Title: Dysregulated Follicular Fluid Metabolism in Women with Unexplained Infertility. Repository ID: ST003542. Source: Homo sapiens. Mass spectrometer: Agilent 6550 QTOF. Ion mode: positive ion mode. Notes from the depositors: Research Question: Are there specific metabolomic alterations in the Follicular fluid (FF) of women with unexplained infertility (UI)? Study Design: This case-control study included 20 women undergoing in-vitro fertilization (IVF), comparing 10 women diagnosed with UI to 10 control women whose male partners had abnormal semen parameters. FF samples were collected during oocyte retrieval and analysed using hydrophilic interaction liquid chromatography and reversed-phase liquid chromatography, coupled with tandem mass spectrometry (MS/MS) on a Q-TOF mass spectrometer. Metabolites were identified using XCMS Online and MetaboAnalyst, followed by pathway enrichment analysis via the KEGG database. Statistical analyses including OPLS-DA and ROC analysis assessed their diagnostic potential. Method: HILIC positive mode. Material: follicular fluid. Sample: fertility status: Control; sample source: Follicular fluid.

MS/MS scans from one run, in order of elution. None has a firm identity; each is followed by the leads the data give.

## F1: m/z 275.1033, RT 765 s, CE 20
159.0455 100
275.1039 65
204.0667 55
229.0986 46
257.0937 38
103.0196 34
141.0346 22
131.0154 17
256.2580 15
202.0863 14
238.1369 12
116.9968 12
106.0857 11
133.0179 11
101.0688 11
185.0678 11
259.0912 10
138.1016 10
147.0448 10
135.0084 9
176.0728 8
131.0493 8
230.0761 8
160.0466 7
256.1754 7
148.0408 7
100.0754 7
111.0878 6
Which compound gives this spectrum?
Mass differences fit H2O to 257.0937, CH2O2 to 229.0986. Small ions: 106.0857 C4H12NO2+.

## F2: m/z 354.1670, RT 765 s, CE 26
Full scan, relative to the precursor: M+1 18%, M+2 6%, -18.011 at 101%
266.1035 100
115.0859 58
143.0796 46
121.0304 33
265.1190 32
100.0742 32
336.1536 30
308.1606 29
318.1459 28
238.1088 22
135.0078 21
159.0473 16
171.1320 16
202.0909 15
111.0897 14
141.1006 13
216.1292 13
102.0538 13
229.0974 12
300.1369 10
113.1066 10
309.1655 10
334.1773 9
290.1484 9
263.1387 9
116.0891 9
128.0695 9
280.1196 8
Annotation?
Mass differences fit 2 H2O to 318.1459, CH2O2 to 308.1606. Small ions: 128.0695 C6H10NO2+, 115.0859 C5H11N2O+, 113.1066 C6H13N2+, 102.0538 C4H8NO2+.

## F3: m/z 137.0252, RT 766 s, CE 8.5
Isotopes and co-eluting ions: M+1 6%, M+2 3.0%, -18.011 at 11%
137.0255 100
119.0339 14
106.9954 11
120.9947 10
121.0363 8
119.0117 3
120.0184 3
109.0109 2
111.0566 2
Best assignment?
Tentative composition C4H9O3S+. A better scan would help confirm this.

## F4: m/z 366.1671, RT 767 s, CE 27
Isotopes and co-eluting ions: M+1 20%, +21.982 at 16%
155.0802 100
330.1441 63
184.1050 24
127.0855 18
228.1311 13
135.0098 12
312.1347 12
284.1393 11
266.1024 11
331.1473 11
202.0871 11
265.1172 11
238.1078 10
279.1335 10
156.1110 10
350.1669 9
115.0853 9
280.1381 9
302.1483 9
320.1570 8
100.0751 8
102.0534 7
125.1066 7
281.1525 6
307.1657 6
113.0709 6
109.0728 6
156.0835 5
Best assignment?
Mass differences fit 3 H2O to 312.1347. Small ions: 155.0802 C7H11N2O2+, 127.0855 C6H11N2O+, 125.1066 C7H13N2+, 115.0853 C5H11N2O+, 100.0751 C5H10NO+.

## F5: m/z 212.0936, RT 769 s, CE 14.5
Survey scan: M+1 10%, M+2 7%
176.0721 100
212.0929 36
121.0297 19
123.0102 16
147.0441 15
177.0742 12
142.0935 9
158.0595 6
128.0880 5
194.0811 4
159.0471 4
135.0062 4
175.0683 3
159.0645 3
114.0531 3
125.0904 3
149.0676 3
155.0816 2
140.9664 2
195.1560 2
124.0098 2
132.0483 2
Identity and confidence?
Candidate ion formulas, none certain: C7H18NO4S+ 0.27. Mass differences fit 2 H2O to 176.0721.

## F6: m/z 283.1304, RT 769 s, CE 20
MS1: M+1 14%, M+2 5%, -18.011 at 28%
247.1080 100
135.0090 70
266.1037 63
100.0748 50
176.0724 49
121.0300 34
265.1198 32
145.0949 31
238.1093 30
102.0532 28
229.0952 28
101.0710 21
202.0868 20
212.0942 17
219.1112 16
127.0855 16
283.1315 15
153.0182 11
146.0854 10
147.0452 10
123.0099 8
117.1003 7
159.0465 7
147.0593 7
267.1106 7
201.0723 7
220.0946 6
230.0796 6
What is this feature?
C10H23N2O5S+; most likely C10H22N2O5S as [M+H]+. No structure assigned.
Peak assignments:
- 283.1315 precursor
- 266.1037 C10H20NO5S+ (loss of NH3)
- 265.1198 C10H21N2O4S+ (loss of H2O)
- 247.1080 C10H19N2O3S+ (loss of 2 H2O)
- 238.1093 C9H20NO4S+ (loss of CH3NO)
- 212.0942 C7H18NO4S+ (loss of C3H5NO)
- 176.0724 C7H14NO2S+
- 159.0465 C7H11O2S+
- 147.0452 C6H11O2S+
- 135.0090 C4H7O3S+
- 127.0855 C6H11N2O+
- 123.0099 C3H7O3S+
- 121.0300 C4H9O2S+
- 117.1003 C5H13N2O+
- 102.0532 C4H8NO2+
- 101.0710 C4H9N2O+
- 100.0748 C5H10NO+

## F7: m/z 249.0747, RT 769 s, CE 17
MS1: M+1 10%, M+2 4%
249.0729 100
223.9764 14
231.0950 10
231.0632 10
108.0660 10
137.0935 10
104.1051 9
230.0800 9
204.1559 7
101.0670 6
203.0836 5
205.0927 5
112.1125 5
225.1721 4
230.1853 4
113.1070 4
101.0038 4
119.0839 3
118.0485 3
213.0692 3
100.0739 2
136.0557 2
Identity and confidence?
Mass differences fit H2O to 231.0632. Small ions: 118.0485 C4H8NO3+.

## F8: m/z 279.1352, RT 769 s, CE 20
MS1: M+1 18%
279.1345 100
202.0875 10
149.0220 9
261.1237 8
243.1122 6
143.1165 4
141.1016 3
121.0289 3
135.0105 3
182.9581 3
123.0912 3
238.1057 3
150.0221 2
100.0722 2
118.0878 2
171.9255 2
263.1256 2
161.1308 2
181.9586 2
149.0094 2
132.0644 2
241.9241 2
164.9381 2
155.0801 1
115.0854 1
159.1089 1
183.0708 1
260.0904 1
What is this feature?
Mass differences fit H2O to 261.1237. Small ions: 161.1308 C12H17+, 143.1165 C7H15N2O+, 132.0644 C5H10NO3+, 115.0854 C5H11N2O+.

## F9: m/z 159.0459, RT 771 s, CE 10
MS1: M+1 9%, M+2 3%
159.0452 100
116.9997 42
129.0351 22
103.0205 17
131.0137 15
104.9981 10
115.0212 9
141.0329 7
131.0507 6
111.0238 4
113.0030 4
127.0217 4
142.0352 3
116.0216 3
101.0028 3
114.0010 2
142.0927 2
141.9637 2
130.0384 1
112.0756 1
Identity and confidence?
Mass differences fit CO to 131.0507, C2H4 to 131.0137, CH2O to 129.0351, C3H6 to 116.9997.

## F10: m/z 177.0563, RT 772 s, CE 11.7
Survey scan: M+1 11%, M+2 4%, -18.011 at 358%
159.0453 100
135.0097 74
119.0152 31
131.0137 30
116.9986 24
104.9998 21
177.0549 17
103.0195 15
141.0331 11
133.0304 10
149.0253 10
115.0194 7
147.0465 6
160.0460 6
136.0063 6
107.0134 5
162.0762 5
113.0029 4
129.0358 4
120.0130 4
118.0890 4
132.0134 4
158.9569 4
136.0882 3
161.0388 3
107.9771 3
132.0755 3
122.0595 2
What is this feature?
Likely aluminium adduct ion: AlC5H12NO4+.

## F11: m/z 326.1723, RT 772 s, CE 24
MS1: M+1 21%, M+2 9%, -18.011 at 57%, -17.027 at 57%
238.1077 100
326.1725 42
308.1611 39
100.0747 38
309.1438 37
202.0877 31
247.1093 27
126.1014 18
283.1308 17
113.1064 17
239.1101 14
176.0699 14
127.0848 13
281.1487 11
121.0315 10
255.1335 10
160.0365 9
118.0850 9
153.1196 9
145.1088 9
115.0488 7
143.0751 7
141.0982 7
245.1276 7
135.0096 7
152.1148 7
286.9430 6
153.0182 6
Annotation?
Mass differences fit H2O to 308.1611. Small ions: 126.1014 C6H12N3+, 118.0850 C5H12NO2+, 115.0488 C4H7N2O2+, 113.1064 C6H13N2+, 100.0747 C5H10NO+.

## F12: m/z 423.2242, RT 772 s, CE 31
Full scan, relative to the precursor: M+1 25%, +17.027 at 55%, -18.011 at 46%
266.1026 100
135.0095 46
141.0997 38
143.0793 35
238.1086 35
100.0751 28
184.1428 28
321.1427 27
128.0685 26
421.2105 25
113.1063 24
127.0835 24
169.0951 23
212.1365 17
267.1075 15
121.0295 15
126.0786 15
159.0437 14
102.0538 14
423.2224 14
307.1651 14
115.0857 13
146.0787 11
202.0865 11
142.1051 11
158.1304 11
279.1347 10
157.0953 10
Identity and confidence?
Small ions: 115.0857 C5H11N2O+, 113.1063 C6H13N2+, 102.0538 C4H8NO2+, 100.0751 C5H10NO+.

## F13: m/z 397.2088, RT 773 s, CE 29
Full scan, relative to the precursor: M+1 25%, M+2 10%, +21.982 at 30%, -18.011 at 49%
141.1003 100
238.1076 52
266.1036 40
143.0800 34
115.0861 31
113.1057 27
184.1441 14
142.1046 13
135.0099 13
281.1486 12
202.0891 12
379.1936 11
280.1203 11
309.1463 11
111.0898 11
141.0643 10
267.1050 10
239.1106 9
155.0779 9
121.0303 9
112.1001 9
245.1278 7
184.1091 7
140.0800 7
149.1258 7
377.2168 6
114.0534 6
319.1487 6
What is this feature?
Small ions: 143.0800 C6H11N2O2+, 141.0643 C6H9N2O2+, 115.0861 C5H11N2O+.

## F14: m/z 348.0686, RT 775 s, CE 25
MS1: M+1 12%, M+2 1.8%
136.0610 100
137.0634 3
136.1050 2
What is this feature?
Tentatively adenosine 5'-monophosphate, Nc1ncnc2c1ncn2C1OC(COP(=O)(O)O)C(O)C1O (C10H14N5O7P, [M+H]+). A better scan would help confirm this.
Peak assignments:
- 136.0610 C5H6N5+
Structure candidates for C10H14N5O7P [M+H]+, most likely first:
- adenosine 5'-monophosphate, Nc1ncnc2c1ncn2C1OC(COP(=O)(O)O)C(O)C1O, p=53%
- 3'-AMP, Nc1ncnc2c1ncn2C1OC(CO)C(OP(=O)(O)O)C1O, p=4%
- 2'-Adenylic acid, Nc1ncnc2c1ncn2C1OC(CO)C(O)C1OP(=O)(O)O, p=4%
- other, p=39%

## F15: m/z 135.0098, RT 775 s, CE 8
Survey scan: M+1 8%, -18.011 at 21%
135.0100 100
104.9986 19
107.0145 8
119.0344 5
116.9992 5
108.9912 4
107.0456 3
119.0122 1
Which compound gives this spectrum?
Mass differences fit H2O to 116.9992, CO to 107.0145, CH2O to 104.9986.

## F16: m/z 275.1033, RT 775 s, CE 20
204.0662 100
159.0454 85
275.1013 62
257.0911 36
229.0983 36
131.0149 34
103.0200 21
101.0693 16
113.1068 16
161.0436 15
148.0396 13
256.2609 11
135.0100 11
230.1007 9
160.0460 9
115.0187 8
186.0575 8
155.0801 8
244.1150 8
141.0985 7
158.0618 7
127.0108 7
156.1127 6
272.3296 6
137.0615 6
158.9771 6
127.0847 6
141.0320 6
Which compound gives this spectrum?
Mass differences fit CH2O2 to 229.0983. Small ions: 155.0801 C7H11N2O2+.

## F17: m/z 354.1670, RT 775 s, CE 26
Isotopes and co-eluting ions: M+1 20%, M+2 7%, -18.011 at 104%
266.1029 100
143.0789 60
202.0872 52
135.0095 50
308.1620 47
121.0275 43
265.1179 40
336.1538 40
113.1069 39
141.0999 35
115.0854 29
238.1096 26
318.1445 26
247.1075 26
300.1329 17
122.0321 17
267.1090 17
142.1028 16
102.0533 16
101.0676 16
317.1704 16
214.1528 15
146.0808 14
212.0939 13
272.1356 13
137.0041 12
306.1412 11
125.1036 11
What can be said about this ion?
Mass differences fit CH2O2 to 308.1620. Small ions: 115.0854 C5H11N2O+.

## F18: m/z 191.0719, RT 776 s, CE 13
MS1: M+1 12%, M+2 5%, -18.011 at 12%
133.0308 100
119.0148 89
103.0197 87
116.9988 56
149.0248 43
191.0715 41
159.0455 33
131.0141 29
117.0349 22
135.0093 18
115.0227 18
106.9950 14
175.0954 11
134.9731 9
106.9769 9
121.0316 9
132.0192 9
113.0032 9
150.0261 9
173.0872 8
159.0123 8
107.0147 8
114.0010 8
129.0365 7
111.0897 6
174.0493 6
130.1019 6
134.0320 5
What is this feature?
Mass differences fit CH4O to 159.0455, C3H6 to 149.0248, C4H8 to 135.0093.

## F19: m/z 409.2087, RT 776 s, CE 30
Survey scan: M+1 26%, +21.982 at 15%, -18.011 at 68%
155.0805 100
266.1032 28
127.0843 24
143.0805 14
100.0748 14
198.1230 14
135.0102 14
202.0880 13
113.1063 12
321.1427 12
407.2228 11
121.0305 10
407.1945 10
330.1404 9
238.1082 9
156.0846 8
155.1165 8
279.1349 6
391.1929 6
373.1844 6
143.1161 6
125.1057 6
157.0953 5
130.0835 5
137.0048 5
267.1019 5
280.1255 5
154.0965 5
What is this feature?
Small ions: 155.1165 C8H15N2O+, 155.0805 C7H11N2O2+, 143.0805 C6H11N2O2+, 113.1063 C6H13N2+, 100.0748 C5H10NO+.
